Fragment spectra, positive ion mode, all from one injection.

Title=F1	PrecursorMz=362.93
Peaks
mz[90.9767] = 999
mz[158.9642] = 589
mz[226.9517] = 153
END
Reads as salt cluster ion (C2H9O10SNa6+). Confidence 0.97. RT 12.6 min.

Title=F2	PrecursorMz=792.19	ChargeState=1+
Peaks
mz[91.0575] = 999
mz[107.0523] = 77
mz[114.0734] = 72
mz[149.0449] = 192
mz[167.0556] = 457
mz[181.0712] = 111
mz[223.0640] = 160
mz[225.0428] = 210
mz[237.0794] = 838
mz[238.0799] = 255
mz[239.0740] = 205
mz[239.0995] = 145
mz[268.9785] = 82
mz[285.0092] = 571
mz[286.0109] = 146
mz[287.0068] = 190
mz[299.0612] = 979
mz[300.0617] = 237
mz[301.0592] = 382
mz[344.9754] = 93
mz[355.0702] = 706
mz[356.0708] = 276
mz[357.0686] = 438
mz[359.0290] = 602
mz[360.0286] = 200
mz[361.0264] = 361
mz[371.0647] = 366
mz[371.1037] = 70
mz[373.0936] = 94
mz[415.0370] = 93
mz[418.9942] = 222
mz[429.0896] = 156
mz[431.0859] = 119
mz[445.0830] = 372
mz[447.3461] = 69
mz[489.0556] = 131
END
Reads as siloxane background ion. Confidence 0.95. RT 12.8 min.

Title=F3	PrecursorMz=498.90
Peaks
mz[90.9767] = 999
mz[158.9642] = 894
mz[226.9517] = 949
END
Reads as salt cluster ion (C7H3O10F6Na6+). Confidence 0.96. RT 12.8 min.

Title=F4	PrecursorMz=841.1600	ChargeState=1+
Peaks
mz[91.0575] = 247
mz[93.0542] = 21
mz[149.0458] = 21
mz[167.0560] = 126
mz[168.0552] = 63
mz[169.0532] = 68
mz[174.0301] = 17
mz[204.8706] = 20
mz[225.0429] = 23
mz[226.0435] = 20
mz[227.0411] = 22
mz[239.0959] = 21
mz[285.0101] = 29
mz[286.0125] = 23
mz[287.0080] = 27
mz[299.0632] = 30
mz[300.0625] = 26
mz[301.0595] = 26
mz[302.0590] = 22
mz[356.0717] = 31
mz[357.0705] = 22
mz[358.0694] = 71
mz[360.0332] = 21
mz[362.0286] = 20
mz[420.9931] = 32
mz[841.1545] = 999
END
Fragments with one fitting formula: 168.0552 C10H6N3+, 149.0458 C6H5N4O+, 93.0542 C3H9O3+. No confident formula. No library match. RT 12.7 min.

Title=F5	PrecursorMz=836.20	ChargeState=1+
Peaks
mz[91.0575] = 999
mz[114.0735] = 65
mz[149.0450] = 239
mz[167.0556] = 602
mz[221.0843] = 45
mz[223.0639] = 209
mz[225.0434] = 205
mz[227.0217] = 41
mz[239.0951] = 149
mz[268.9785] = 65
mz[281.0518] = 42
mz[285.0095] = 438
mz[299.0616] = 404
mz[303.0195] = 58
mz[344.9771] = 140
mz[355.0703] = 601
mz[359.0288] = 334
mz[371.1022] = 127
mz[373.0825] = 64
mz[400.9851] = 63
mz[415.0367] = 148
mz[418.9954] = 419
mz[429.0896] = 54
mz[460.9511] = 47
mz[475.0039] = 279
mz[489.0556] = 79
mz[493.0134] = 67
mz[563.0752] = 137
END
Reads as siloxane background ion. Confidence 0.95. RT 12.8 min.

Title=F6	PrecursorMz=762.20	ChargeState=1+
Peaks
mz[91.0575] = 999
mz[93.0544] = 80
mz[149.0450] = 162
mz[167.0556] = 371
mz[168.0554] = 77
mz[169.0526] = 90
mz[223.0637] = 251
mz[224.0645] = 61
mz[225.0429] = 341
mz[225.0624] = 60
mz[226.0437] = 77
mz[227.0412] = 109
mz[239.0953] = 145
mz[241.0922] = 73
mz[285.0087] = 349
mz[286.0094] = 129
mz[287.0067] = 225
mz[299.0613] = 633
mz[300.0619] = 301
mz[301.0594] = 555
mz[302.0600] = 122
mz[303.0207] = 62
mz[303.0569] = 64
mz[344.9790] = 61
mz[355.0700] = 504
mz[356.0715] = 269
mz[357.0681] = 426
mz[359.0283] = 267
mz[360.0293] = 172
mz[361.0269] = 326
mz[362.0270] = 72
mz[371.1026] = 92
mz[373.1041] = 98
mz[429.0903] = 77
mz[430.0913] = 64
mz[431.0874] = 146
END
Fragments with one fitting formula: 168.0554 C10H6N3+, 93.0544 C3H9O3+. No confident formula. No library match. RT 12.7 min.

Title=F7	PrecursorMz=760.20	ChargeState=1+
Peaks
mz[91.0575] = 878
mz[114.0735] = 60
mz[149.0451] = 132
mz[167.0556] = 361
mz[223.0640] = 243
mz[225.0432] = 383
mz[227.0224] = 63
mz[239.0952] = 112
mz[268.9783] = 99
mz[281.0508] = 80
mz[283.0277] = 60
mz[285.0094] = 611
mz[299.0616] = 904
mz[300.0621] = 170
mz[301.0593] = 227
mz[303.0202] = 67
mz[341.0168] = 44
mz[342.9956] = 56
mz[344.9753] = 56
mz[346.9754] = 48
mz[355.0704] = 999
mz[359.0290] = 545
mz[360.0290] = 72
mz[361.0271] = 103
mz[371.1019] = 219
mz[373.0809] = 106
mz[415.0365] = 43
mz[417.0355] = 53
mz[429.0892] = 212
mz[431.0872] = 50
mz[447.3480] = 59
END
Reads as siloxane background ion. Confidence 0.95. RT 12.7 min.

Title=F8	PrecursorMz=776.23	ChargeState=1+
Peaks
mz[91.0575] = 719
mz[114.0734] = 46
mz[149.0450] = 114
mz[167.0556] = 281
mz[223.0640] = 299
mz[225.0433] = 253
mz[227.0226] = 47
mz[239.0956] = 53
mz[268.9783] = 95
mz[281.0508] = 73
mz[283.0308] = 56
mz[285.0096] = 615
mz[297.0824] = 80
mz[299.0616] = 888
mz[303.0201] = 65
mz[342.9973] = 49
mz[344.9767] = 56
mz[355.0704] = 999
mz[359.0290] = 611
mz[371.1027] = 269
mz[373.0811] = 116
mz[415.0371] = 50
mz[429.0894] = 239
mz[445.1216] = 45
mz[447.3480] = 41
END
Reads as siloxane background ion. Confidence 0.95. RT 12.7 min.

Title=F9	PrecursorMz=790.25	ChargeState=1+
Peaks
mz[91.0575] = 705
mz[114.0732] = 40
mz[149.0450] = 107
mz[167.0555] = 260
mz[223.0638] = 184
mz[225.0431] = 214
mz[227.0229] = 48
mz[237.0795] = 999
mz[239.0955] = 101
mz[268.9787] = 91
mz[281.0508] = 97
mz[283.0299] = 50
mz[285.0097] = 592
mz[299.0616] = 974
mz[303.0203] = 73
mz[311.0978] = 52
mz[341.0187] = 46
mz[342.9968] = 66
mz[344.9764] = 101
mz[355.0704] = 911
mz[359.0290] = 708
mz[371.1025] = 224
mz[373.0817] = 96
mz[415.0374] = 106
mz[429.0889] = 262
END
Reads as siloxane background ion. Confidence 0.95. RT 12.8 min.

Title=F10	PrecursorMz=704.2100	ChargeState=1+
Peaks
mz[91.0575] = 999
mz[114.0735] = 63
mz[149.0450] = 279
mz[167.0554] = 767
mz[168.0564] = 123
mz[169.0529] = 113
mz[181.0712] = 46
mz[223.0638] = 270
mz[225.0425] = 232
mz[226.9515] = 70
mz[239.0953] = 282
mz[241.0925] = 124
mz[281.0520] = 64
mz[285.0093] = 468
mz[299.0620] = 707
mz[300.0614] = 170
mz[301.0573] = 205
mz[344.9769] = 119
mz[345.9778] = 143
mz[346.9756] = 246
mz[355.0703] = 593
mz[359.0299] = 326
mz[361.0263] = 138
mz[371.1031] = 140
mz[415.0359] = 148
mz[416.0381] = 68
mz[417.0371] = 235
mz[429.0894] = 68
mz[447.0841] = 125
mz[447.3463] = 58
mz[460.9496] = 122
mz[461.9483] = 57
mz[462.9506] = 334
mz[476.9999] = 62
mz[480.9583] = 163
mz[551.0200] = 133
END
Reads as siloxane background ion. Confidence 0.95. RT 12.9 min.

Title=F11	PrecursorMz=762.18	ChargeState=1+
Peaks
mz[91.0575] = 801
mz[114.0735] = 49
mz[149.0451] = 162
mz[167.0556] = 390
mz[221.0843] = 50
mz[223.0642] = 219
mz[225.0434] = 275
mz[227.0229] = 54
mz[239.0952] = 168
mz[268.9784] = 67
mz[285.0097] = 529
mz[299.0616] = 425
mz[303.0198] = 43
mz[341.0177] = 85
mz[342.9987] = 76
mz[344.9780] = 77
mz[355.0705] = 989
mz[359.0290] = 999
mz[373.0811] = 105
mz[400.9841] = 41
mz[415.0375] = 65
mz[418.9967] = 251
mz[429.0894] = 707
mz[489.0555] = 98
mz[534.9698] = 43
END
Reads as siloxane background ion. Confidence 0.95. RT 12.4 min.

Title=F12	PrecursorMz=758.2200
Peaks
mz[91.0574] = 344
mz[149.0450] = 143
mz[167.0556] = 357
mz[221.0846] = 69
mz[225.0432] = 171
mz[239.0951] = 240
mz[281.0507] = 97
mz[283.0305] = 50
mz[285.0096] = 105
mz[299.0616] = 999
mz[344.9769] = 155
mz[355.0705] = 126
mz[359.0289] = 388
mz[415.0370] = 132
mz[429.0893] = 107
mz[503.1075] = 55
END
Reads as siloxane background ion. Confidence 0.95. RT 12.7 min.

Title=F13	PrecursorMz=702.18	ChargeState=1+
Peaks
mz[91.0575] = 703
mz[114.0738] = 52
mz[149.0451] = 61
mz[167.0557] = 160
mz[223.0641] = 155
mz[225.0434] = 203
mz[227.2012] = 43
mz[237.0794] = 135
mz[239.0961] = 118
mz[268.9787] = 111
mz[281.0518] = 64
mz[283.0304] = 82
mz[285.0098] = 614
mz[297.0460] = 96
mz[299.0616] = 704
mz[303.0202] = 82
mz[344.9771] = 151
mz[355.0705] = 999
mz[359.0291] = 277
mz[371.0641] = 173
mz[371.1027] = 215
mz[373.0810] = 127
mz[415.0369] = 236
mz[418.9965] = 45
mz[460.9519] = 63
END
Reads as siloxane background ion. Confidence 0.95. RT 12.4 min.

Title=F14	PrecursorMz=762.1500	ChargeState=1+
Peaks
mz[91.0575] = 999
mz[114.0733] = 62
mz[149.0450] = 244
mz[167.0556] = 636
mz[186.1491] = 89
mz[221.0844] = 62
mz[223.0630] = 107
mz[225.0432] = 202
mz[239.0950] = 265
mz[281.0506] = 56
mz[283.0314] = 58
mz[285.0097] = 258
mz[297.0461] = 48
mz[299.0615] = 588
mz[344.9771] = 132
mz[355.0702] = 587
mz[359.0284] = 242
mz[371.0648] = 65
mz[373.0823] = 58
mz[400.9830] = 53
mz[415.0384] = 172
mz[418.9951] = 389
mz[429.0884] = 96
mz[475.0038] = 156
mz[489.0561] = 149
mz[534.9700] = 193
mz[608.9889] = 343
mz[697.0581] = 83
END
Reads as siloxane background ion. Confidence 0.95. RT 12.6 min.

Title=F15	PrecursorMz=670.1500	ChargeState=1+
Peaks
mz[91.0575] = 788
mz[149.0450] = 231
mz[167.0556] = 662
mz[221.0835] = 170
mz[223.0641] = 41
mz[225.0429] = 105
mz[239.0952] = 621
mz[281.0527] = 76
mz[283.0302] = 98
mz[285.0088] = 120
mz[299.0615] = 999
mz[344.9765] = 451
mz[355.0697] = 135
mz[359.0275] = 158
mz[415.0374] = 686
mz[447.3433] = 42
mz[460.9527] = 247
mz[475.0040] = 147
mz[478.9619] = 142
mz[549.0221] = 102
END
Reads as siloxane background ion. Confidence 0.95. RT 12.5 min.

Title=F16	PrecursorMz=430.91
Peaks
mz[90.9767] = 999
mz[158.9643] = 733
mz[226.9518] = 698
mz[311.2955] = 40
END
Reads as inorganic or metal-containing ion. Confidence 0.80. RT 12.6 min.

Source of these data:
Source given for the study: environmental samples
Mass spectrometer: Q Exactive
Extract: solid-phase extraction (PPL)
Setting: coral reef, Moorea
Material: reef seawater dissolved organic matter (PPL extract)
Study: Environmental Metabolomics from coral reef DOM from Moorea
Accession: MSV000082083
